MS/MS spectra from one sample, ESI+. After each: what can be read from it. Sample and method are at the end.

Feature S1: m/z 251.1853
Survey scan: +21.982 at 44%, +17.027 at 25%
LARGE at m/z 59.050 [C3H7O+ loss of C9H20O4].
MEDIUM at m/z 98.985, 117.091 [C6H13O2+ loss of C6H14O3].
SMALL at m/z 57.034 [C3H5O+ loss of C9H22O4], 123.081 [C8H11O+ loss of C4H16O4], 149.023, 167.107, 241.987, 209.165.
-> Tentatively Tetrapropylene glycol, CC(O)COC(C)COC(C)COC(C)CO or a related isomer (C12H26O5, [M+H]+). Class: Organooxygen compounds. Estimated probability 0.51. Retention 921 s. Collision energy 30.
Candidates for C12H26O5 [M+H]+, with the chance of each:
  Tetrapropylene glycol, CC(O)COC(C)COC(C)COC(C)CO 0.32
  CC(O)COCC(C)OC(C)COCC(C)O 0.07
  1-[2-[2-(2-hydroxypropoxy)propoxy]propoxy]propan-2-ol, CC(O)COCC(C)OCC(C)OCC(C)O 0.06
  3-[3-[3-(3-hydroxypropoxy)propoxy]propoxy]propan-1-ol, OCCCOCCCOCCCOCCCO 0.04
  other 0.51

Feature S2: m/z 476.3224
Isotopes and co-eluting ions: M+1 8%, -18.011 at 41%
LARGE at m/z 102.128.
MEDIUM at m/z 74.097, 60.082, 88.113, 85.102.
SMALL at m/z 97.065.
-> Candidate ion formulas, none certain: C24H46NO8+ (score 0.86, explains 96%). Assuming C24H46NO8+: assigned ions: 102.128 C6H16N+, 88.113 C5H14N+, 85.102 C6H13+, 74.097 C4H12N+, 60.082 C3H10N+. Retention 925 s. Collision energy 30.

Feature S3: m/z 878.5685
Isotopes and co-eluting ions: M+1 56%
LARGE at m/z 184.073 [C5H15NO4P+].
SMALL at m/z 86.097 [C5H12N+], 125.000.
-> Likely the lipid PC 44:12 (C52H80NO8P, [M+H]+). Estimated probability 0.87. Retention 926 s. Collision energy 30.

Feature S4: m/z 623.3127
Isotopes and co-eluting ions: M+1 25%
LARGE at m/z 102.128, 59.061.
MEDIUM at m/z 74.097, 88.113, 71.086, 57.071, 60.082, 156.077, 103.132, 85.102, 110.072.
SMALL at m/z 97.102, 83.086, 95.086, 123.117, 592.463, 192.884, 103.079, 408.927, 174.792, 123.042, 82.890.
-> Candidate ion formulas, none certain: C26H47N4O13+ (score 0.61, explains 80%). Assuming C26H47N4O13+: peaks explained: 156.077 C6H10N3O2+, 123.117 C9H15+, 110.072 C5H8N3+, 102.128 C6H16N+, 97.102 C7H13+, 95.086 C7H11+, 88.113 C5H14N+, 85.102 C6H13+, 83.086 C6H11+, 74.097 C4H12N+, 71.086 C5H11+, 60.082 C3H10N+, 59.061 C2H7N2+, 57.071 C4H9+. Retention 921 s. Collision energy 30.

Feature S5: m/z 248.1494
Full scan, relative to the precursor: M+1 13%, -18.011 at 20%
LARGE at m/z 74.097, 101.060 [C5H9O2+ loss of C6H13NO3], 99.045 [C5H7O2+ loss of C6H15NO3], 113.060 [C6H9O2+ loss of C5H13NO3], 59.050 [C3H7O+ loss of C8H15NO4], 60.082, 71.050 [C4H7O+ loss of C7H15NO4], 97.065 [C6H9O+ loss of C5H13NO4], 57.034 [C3H5O+ loss of C8H17NO4], 123.081 [C8H11O+ loss of C3H11NO4].
MEDIUM at m/z 171.065 [C8H11O4+ loss of C3H11NO], 131.071 [C6H11O3+ loss of C5H11NO2], 111.081 [C7H11O+ loss of C4H11NO4], 85.065 [C5H9O+ loss of C6H13NO4], 111.044 [C6H7O2+ loss of C5H15NO3], 61.029 [C2H5O2+ loss of C9H17NO3], 129.091 [C7H13O2+ loss of C4H9NO3], 121.101 [C9H13+ loss of C2H9NO5], 137.096 [C9H13O+ loss of C2H9NO4], 153.091 [C9H13O2+ loss of C2H9NO3], 213.112 [C11H17O4+ loss of H2O + NH3], 195.101 [C11H15O3+ loss of 2 H2O + NH3], 125.096 [C8H13O+ loss of C3H9NO4], 73.066 [C4H9O+ loss of C7H13NO4].
SMALL at m/z 93.070 [C7H9+ loss of C4H13NO5], 53.003 [C3HO+ loss of C8H21NO4], 167.107 [C10H15O2+ loss of CH7NO3], 99.081 [C6H11O+ loss of C5H11NO4], 125.090, 155.107 [C9H15O2+ loss of C2H7NO3], 171.101 [C9H15O3+ loss of C2H7NO2], 53.039 [C4H5+ loss of C7H17NO5], 67.055 [C5H7+ loss of C6H15NO5], 155.070 [C8H11O3+ loss of C3H11NO2], 139.076 [C8H11O2+ loss of C3H11NO3], 55.055 [C4H7+ loss of C7H15NO5].
-> Tentative composition C11H22NO5+. Estimated probability 0.87. Retention 924 s. Collision energy 30.

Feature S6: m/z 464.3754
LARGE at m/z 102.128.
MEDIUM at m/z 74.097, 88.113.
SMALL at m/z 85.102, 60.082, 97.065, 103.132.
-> Candidate ion formulas, none certain: C28H50NO4+ (score 0.51, explains 86%). Assuming C28H50NO4+: peaks explained: 102.128 C6H16N+, 88.113 C5H14N+, 85.102 C6H13+, 74.097 C4H12N+, 60.082 C3H10N+. The spectrum may be mixed. Retention 926 s. Collision energy 30.

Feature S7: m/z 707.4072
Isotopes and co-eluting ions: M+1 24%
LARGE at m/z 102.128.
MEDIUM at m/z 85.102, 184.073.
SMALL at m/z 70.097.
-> Fragments with one fitting formula: 102.128 C6H16N+, 85.102 C6H13+. Retention 921 s. Collision energy 30.

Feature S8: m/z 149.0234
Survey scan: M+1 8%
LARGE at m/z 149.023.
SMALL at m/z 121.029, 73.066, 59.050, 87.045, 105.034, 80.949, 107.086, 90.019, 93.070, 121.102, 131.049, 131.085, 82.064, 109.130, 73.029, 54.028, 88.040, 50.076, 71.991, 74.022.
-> Composition C8H5O3+; not identified further. Retention 924 s. Collision energy 30.

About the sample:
Organism or sample type: Homo sapiens
Mass spectrometer: Thermo Q Exactive Orbitrap
Extract: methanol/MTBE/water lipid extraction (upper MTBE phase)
Material: pancreatic cancer cells
Strain: MiaPaCa-2
Sample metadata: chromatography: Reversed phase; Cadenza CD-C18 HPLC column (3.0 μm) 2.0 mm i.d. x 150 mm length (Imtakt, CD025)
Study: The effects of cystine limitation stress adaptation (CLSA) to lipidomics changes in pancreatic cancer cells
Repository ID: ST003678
